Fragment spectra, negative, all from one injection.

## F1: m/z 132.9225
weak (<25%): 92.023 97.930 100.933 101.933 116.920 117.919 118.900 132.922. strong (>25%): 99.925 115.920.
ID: Likely inorganic or metal-containing ion. Retention time: 6.4 min. Collision energy 40.

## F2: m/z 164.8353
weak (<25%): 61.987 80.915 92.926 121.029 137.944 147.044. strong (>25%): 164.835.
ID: Likely inorganic or metal-containing ion. Retention time: 6.4 min. Collision energy 40.

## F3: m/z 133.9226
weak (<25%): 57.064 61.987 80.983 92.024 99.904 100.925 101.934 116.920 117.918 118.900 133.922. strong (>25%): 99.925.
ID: Likely inorganic or metal-containing ion. Retention time: 6.4 min. Collision energy 40.

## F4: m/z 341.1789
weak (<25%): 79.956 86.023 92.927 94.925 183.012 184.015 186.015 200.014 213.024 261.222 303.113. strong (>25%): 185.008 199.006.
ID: Likely formula C18H30O4S ([M-H]-, ion C18H29O4S-). The spectrum may be mixed. Retention time: 6.4 min. Collision energy 40.

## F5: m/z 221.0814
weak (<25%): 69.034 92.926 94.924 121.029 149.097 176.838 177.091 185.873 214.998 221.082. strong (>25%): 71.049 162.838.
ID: Ion formula C12H13O4-; adduct and structure open. Some main peaks are unassigned, so the spectrum may be mixed. Retention time: 6.4 min. Collision energy 40.

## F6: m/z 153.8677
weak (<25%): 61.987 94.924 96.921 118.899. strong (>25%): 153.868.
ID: Likely inorganic or metal-containing ion. Retention time: 6.4 min. Collision energy 40.

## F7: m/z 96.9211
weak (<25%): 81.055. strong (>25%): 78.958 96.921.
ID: Likely inorganic or metal-containing ion. A better scan would help confirm this. Retention time: 6.4 min. Collision energy 40.

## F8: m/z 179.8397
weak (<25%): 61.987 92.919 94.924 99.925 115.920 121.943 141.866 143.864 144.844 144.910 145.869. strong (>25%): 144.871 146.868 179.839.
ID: Likely inorganic or metal-containing ion. Retention time: 6.4 min. Collision energy 40.

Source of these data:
Species: Homo sapiens
Mass spectrometer: Thermo Orbitrap Exploris 120
Study design: Whole blood metabolomics of patients with maple syrup urine disease (BCKDHA mutation), patients after liver transplantation, and healthy controls. The design compares disease and post-transplant groups with healthy controls in positive and negative ion modes.
Material: whole blood
Method: negative ion mode, C18
Run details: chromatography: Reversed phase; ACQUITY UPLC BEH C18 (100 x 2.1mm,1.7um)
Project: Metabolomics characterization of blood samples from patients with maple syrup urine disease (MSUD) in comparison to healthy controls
